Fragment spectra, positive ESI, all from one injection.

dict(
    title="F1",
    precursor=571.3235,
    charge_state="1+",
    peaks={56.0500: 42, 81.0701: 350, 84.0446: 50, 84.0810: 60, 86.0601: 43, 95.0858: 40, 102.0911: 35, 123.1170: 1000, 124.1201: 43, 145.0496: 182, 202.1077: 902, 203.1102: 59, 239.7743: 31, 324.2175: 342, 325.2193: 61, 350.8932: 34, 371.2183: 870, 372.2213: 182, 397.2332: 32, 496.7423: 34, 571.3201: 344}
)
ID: Tentative formulas, best first: C28H47N2O10+ (84% of fragment height). Under C28H47N2O10+: fragments: 371.2183 C18H31N2O6+, 324.2175 C18H30NO4+, 202.1077 C9H16NO4+, 145.0496 C6H9O4+, 123.1170 C9H15+, 95.0858 C7H11+, 86.0601 C4H8NO+, 84.0810 C5H10N+, 84.0446 C4H6NO+, 81.0701 C6H9+, 56.0500 C3H6N+. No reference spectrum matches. RT 3.0 min.

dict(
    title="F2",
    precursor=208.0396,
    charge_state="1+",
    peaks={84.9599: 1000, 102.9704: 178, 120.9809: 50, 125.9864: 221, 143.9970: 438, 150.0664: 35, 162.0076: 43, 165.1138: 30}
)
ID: Probably not a sample metabolite as such: calcium adduct ion, CaC7H10N3O2+. RT 3.0 min.

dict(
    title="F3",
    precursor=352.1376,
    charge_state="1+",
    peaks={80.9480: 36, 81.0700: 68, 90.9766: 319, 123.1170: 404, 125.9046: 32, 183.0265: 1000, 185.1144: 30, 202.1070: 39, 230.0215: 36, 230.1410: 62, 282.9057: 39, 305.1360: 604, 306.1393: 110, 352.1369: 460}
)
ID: Small ions: 123.1170 C9H15+, 81.0700 C6H9+. Tentative formulas, best first: C15H23NNaO7+ (56% of fragment height). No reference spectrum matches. RT 3.0 min.

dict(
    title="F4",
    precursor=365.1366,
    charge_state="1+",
    peaks={55.0545: (30, "C4H7+"), 57.0705: (37, "C4H9+"), 64.9777: 51, 83.0493: (68, "C5H7O+"), 84.0447: 88, 90.9768: 44, 101.0603: (46, "C5H9O2+"), 123.1170: (350, "C9H15+"), 125.0961: (55, "C8H13O+"), 131.1662: 36, 304.2591: 41, 324.2804: 49, 365.1358: (1000, "C20H22NaO5+ precursor")}
)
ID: Ion formula probably C20H22NaO5+. This scan alone may not settle the call. RT 3.0 min.

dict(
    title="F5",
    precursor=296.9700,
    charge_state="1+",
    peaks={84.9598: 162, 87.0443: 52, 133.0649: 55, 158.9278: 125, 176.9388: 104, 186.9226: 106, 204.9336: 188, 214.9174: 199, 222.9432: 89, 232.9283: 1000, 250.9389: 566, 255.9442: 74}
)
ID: Likely inorganic or metal-containing ion. RT 3.1 min.

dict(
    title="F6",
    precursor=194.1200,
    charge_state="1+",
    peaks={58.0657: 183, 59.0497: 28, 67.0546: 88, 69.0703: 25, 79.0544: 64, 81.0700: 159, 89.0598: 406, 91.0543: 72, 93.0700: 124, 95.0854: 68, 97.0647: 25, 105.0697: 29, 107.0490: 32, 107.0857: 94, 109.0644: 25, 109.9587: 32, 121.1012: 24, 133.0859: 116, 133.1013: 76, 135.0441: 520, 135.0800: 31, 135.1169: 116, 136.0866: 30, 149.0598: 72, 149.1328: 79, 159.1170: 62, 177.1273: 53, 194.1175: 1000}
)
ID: Small ions: 89.0598 C4H9O2+, 59.0497 C3H7O+, 58.0657 C3H8N+. Commonly read as 89.0598 (polyethylene glycol unit), though other structures fit. No confident formula. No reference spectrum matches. RT 3.0 min.

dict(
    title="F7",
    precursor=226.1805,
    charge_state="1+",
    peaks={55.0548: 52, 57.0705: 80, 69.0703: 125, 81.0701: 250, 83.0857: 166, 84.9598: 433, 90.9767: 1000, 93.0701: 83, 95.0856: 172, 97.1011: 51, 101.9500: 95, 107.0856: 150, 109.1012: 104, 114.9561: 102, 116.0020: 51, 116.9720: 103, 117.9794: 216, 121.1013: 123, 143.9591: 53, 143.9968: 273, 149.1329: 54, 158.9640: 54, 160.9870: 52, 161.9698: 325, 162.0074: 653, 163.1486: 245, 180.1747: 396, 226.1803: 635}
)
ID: Ion formula probably C13H24NO2+. Some main peaks are unassigned, so the spectrum may be mixed. RT 2.9 min.

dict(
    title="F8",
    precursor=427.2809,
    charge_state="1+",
    peaks={51.9281: 32, 58.0656: (1000, "C3H8N+"), 67.0547: 37, 81.0701: (71, "C6H9+"), 84.0810: (62, "C5H10N+"), 90.9768: 45, 123.1167: (296, "C9H15+"), 124.1199: 44, 140.1434: (183, "C9H18N+"), 182.0370: 54, 226.7666: 41, 232.9283: 171, 250.9381: 47, 251.9164: 42, 258.1699: (88, "C13H24NO4+ loss of C9H15NO2"), 258.9162: 41, 289.8414: 39, 355.0161: 42, 362.8903: 44, 380.2771: 50, 427.2801: (831, "C22H39N2O6+ precursor")}
)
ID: C22H39N2O6+; most likely C22H38N2O6 as [M+H]+. No structure assigned. RT 3.1 min.

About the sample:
MS platform: Q Exactive
Method: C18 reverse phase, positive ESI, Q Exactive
Run type: blank
Tags: SEED, untargeted metabolomics, fecal
